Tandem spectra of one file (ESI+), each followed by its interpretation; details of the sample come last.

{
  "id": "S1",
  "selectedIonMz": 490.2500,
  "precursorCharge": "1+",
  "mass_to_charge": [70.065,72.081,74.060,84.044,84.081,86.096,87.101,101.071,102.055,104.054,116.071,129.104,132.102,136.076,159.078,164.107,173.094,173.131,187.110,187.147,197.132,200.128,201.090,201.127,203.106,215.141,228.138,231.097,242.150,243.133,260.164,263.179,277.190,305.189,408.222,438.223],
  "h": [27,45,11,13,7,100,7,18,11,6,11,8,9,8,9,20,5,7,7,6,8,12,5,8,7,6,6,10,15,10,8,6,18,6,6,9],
  "ion": ["C4H8N+","C4H10N+","C3H8NO+","C4H6NO+","C5H10N+","C5H12N+","","C4H9N2O+","C4H8NO2+","","C5H10NO2+","","C6H14NO2+","C8H10NO+","","C10H14NO+","","","","C14H19+","C15H17+","C10H18NO3+","C13H13O2+","C14H17O+","C13H15O2+","","C15H18NO+","C9H15N2O5+","C11H20N3O3+","C11H19N2O4+","C16H22NO2+","","C16H25N2O2+","","","C16H32N5O9+ (C4H4 lost)"]
}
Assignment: Best ion formula, uncertain: C20H36N5O9+. Eluted at 78 s.

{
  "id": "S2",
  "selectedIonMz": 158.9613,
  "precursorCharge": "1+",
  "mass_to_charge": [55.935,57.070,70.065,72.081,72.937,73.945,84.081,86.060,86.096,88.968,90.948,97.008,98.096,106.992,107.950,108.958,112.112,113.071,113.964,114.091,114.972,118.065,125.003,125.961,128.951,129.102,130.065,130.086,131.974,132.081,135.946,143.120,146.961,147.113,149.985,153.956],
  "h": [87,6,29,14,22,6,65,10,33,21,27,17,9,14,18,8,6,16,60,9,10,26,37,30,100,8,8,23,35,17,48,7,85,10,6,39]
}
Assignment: Reads as iron adduct ion (FeC3H5NO3+). Eluted at 79 s.

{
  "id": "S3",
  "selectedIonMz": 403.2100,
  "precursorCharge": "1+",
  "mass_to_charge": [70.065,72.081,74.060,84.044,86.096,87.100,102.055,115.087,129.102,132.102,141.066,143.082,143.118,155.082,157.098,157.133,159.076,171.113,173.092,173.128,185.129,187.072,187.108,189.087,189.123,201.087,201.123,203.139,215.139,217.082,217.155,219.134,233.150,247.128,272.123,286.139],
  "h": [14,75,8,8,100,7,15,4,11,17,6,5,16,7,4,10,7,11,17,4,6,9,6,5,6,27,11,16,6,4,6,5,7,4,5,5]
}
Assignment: Small ions: 102.055 C4H8NO2+, 86.096 C5H12N+, 84.044 C4H6NO+, 74.060 C3H8NO+, 72.081 C4H10N+, 70.065 C4H8N+. Eluted at 81 s.

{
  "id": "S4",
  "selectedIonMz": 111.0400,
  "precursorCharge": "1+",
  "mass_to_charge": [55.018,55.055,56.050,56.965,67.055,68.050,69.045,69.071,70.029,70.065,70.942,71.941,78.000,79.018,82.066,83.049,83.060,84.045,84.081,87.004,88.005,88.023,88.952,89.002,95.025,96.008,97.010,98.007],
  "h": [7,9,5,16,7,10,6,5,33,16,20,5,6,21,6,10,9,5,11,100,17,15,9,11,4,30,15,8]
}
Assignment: Not annotated. Eluted at 82 s.

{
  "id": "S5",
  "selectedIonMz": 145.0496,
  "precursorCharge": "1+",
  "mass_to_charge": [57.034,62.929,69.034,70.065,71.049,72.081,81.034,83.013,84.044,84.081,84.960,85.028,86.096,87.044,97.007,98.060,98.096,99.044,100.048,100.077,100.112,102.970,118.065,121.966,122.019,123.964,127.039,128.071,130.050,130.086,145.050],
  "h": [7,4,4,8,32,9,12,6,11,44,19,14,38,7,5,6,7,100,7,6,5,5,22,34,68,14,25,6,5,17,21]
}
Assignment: Losses from the precursor: H2O to 127.039, CH2O2 to 99.044, C2H4O2 to 85.028, C2H2O3 to 71.049. Small ions: 87.044 C4H7O2+, 85.028 C4H5O2+, 84.044 C4H6NO+, 83.013 C4H3O2+, 57.034 C3H5O+. Eluted at 84 s.

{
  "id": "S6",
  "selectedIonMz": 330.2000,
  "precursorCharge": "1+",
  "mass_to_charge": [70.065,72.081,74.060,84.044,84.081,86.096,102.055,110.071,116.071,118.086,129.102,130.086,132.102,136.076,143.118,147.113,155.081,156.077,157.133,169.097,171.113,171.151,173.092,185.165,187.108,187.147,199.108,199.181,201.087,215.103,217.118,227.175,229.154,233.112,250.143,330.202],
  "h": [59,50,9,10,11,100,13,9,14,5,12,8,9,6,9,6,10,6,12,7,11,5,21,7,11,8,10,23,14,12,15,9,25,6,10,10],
  "ion": ["C4H8N+","C4H10N+","C3H8NO+","C4H6NO+","C5H10N+","C5H12N+","C4H8NO2+","C5H8N3+","C5H10NO2+","C5H12NO2+","C6H13N2O+","C6H12NO2+","C6H14NO2+ (C9H14N2O3 lost)","C8H10NO+ (C7H18N2O4 lost)","C7H15N2O+ (C8H13NO4 lost)","C6H15N2O2+ (C9H13NO3 lost)","C7H11N2O2+ (C8H17NO3 lost)","C6H10N3O2+ (C9H18O3 lost)","C8H17N2O+ (C7H11NO4 lost)","C8H13N2O2+ (C7H15NO3 lost)","C8H15N2O2+ (C7H13NO3 lost)","","C7H13N2O3+ (C8H15NO2 lost)","C10H21N2O+ (C5H7NO4 lost)","C8H15N2O3+ (C7H13NO2 lost)","C14H19+ (CH9N3O5 lost)","C9H15N2O3+ (C6H13NO2 lost)","C11H23N2O+ (C4H5NO4 lost)","C8H13N2O4+ (C7H15NO lost)","C9H15N2O4+ (C6H13NO lost)","C9H17N2O4+ (C6H11NO lost)","C12H23N2O2+ (C3H5NO3 lost)","C11H21N2O3+ (C4H7NO2 lost)","C9H17N2O5+ (C6H11N lost)","C14H20NO3+ (CH8N2O2 lost)","C15H28N3O5+ precursor"]
}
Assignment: C15H28N3O5+; most likely C15H27N3O5 as [M+H]+. No structure assigned. Eluted at 84 s.

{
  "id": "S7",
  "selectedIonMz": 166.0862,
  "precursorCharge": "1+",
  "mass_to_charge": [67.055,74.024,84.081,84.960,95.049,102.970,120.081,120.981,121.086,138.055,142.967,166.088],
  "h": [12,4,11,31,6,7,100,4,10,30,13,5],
  "ion": ["C5H7+ (C4H5NO2 lost)","C2H4NO2+ (C7H8 lost)","C5H10N+ (C4H2O2 lost)","","C6H7O+ (C3H5NO lost)","","C8H10N+ phenylalanine immonium","","","C7H8NO2+ (C2H4 lost)","","C9H12NO2+ precursor"]
}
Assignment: Likely Phenylalanine, NC(Cc1ccccc1)C(=O)O (C9H11NO2, [M+H]+). Eluted at 84 s.
Candidates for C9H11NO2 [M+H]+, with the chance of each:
  Phenylalanine, NC(Cc1ccccc1)C(=O)O (71%)
  2-amino-2-cyclohepta-2,4,6-trien-1-ylacetic acid, NC(C(=O)O)C1C=CC=CC=C1 (4%)
  other (25%)

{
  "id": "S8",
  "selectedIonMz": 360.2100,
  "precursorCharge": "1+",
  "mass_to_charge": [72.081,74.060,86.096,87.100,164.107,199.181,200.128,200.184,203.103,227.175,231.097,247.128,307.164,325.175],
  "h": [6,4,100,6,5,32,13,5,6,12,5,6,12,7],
  "ion": ["C4H10N+","C3H8NO+","C5H12N+","","C10H14NO+ (C6H16N2O5 lost)","C11H23N2O+ (C5H7NO5 lost)","C10H18NO3+ (C6H12N2O3 lost)","","C8H15N2O4+ (C8H15NO2 lost)","C12H23N2O2+ (C4H7NO4 lost)","C9H15N2O5+ (C7H15NO lost)","C10H19N2O5+ (C6H11NO lost)","C16H23N2O4+ (2 H2O + NH3 lost)","C16H25N2O5+ (H2O + NH3 lost)"]
}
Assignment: Tentatively Leu-Asp-Ile, CCC(C)C(NC(=O)C(CC(=O)O)NC(=O)C(N)CC(C)C)C(=O)O or a related isomer (C16H29N3O6, [M+H]+). Eluted at 85 s.

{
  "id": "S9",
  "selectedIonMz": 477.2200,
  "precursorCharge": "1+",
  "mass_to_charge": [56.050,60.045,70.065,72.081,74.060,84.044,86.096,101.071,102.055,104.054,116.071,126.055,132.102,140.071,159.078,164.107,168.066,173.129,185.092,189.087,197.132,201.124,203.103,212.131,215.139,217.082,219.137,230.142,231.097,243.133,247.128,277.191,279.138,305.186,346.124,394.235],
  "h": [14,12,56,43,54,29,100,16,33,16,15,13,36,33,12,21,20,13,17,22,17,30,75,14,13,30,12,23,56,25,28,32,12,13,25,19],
  "ion": ["C3H6N+","C2H6NO+","C4H8N+","C4H10N+","C3H8NO+","C4H6NO+","C5H12N+","C4H9N2O+","C4H8NO2+","","C5H10NO2+","C6H8NO2+","C6H14NO2+","C7H10NO2+","","C10H14NO+","C8H10NO3+","C8H17N2O2+","C8H13N2O3+","C7H13N2O4+","C15H17+","C9H17N2O3+","C8H15N2O4+","","C10H19N2O3+","C8H13N2O5+","C14H19O2+","","C9H15N2O5+","C11H19N2O4+","C10H19N2O5+","C16H25N2O2+","","C17H25N2O3+ (C2H8N2O7 lost)","C13H20N3O8+ (C6H13NO2 lost)",""]
}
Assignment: C19H33N4O10+; most likely C19H32N4O10 as [M+H]+. No structure assigned. This scan alone may not settle the call. Eluted at 85 s.

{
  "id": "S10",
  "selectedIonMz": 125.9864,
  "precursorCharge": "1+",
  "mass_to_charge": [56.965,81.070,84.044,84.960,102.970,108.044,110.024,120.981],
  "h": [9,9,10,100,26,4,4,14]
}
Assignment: Reads as calcium adduct ion (CaC3H4NO2+). Eluted at 85 s.

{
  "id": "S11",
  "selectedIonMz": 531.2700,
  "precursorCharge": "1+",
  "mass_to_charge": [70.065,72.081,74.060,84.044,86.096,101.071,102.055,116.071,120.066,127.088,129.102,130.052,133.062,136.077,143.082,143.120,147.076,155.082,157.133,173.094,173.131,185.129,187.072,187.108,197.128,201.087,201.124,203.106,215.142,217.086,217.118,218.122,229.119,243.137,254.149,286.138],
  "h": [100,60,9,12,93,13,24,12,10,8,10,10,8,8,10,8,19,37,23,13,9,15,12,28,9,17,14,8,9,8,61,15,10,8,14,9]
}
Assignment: Small ions: 120.066 C4H10NO3+, 116.071 C5H10NO2+, 102.055 C4H8NO2+, 101.071 C4H9N2O+, 86.096 C5H12N+, 84.044 C4H6NO+, 74.060 C3H8NO+, 72.081 C4H10N+, 70.065 C4H8N+. Eluted at 86 s.

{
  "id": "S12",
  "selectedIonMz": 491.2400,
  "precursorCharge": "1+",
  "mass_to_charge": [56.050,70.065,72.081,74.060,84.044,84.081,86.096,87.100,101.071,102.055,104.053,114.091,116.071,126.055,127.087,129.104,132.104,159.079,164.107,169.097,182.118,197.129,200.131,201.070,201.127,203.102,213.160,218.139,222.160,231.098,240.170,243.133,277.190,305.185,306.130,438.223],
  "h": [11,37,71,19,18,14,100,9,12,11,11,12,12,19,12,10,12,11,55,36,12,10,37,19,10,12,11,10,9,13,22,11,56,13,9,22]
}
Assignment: Small ions: 116.071 C5H10NO2+, 102.055 C4H8NO2+, 101.071 C4H9N2O+, 86.096 C5H12N+, 84.081 C5H10N+, 84.044 C4H6NO+, 74.060 C3H8NO+, 72.081 C4H10N+, 70.065 C4H8N+, 56.050 C3H6N+. Eluted at 87 s.

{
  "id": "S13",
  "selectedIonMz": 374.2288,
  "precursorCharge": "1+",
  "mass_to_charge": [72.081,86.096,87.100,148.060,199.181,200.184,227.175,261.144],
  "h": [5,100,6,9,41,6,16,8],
  "ion": ["C4H10N+","C5H12N+","","C5H10NO4+","C11H23N2O+ (C6H9NO5 lost)","","C12H23N2O2+ (C5H9NO4 lost)","C11H21N2O5+ (C6H11NO lost)"]
}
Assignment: Tentatively Ile-Ile-Glu, CCC(C)C(N)C(=O)NC(C(=O)NC(CCC(=O)O)C(=O)O)C(C)CC or a related isomer (C17H31N3O6, [M+H]+). Eluted at 87 s.
Candidates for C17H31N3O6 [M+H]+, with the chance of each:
  Ile-Ile-Glu, CCC(C)C(N)C(=O)NC(C(=O)NC(CCC(=O)O)C(=O)O)C(C)CC (16%)
  Leu-Leu-Glu, CC(C)CC(N)C(=O)NC(CC(C)C)C(=O)NC(CCC(=O)O)C(=O)O (10%)
  Ile-Leu-Glu, CCC(C)C(N)C(=O)NC(CC(C)C)C(=O)NC(CCC(=O)O)C(=O)O (7%)
  Leu-Ile-Glu, CCC(C)C(NC(=O)C(N)CC(C)C)C(=O)NC(CCC(=O)O)C(=O)O (5%)
  other (62%)

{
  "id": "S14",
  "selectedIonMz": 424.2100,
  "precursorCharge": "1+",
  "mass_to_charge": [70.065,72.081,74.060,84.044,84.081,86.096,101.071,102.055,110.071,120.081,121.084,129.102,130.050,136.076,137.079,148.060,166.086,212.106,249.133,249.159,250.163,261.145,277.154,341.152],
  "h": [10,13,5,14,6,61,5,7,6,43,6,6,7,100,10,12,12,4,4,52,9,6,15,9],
  "ion": ["C4H8N+","C4H10N+","C3H8NO+","C4H6NO+","C5H10N+","C5H12N+","C4H9N2O+","C4H8NO2+","C5H8N3+","C8H10N+","","C6H13N2O+","C5H8NO3+","C8H10NO+","","C5H10NO4+","C9H12NO2+","C14H14NO+","C11H21O6+ (C9H9N3O lost)","C14H21N2O2+ (C6H9NO5 lost)","","C11H21N2O5+ (C9H9NO2 lost)","C15H21N2O3+ (C5H9NO4 lost)",""]
}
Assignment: Tentatively Tyr-Leu-Glu, CC(C)CC(NC(=O)C(N)Cc1ccc(O)cc1)C(=O)NC(CCC(=O)O)C(=O)O or a related isomer (C20H29N3O7, [M+H]+). Eluted at 87 s.
Candidates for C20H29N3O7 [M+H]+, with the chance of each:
  Tyr-Leu-Glu, CC(C)CC(NC(=O)C(N)Cc1ccc(O)cc1)C(=O)NC(CCC(=O)O)C(=O)O (10%)
  Leu-Tyr-Glu, CC(C)CC(N)C(=O)NC(Cc1ccc(O)cc1)C(=O)NC(CCC(=O)O)C(=O)O (4%)
  Tyr-Ile-Glu, CCC(C)C(NC(=O)C(N)Cc1ccc(O)cc1)C(=O)NC(CCC(=O)O)C(=O)O (4%)
  other (82%)

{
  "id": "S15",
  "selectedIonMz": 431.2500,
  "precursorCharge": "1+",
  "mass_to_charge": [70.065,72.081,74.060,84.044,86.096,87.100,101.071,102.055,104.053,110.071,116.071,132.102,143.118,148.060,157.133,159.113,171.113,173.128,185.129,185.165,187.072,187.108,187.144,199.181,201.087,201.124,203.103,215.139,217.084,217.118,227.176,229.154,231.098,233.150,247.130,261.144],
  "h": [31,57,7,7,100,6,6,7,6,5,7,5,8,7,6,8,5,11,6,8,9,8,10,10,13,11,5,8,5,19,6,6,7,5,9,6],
  "ion": ["C4H8N+","C4H10N+","C3H8NO+","C4H6NO+","C5H12N+","","C4H9N2O+","C4H8NO2+","","C5H8N3+","C5H10NO2+","C6H14NO2+","C7H15N2O+","C5H10NO4+","C8H17N2O+","C7H15N2O2+","C8H15N2O2+","C8H17N2O2+","C9H17N2O2+","C10H21N2O+","C7H11N2O4+","C8H15N2O3+","C9H19N2O2+","C11H23N2O+","C8H13N2O4+","C9H17N2O3+","C8H15N2O4+","C10H19N2O3+","","C9H17N2O4+","C12H23N2O2+","C11H21N2O3+","C9H15N2O5+","C10H21N2O4+ (C9H14N2O3 lost)","C10H19N2O5+ (C9H16N2O2 lost)","C11H21N2O5+ (C8H14N2O2 lost)"]
}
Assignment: Tentatively CCC(C)C(N)C(=O)NC(C)C(=O)NC(C(=O)NC(CCC(=O)O)C(=O)O)C(C)C or a related isomer (C19H34N4O7, [M+H]+). Eluted at 88 s.

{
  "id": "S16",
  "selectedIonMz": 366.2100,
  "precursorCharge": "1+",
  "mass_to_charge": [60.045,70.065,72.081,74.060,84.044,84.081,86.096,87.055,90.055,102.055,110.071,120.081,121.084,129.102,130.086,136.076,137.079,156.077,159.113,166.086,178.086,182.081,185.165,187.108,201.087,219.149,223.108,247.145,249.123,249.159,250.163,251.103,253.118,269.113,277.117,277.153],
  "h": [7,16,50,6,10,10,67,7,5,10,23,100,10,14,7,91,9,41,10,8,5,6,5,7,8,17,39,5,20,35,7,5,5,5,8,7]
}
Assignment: Small ions: 120.081 C8H10N+, 102.055 C4H8NO2+, 87.055 C3H7N2O+, 86.096 C5H12N+, 84.081 C5H10N+, 84.044 C4H6NO+, 74.060 C3H8NO+, 72.081 C4H10N+, 70.065 C4H8N+, 60.045 C2H6NO+. Eluted at 88 s.

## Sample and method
Sample origin: Mus musculus
Acquired on: Q Exactive
Study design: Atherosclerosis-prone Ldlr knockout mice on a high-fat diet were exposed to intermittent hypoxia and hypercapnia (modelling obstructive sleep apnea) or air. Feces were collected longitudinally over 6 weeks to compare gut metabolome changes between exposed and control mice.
Medium: high-fat diet
Material: feces
Method: RPLC positive mode Q Exactive
Health: obstructive sleep apnea model
Genotype: Ldlr knockout
Time: age 14 weeks
Treatment: intermittent hypoxia and hypercapnia
Title: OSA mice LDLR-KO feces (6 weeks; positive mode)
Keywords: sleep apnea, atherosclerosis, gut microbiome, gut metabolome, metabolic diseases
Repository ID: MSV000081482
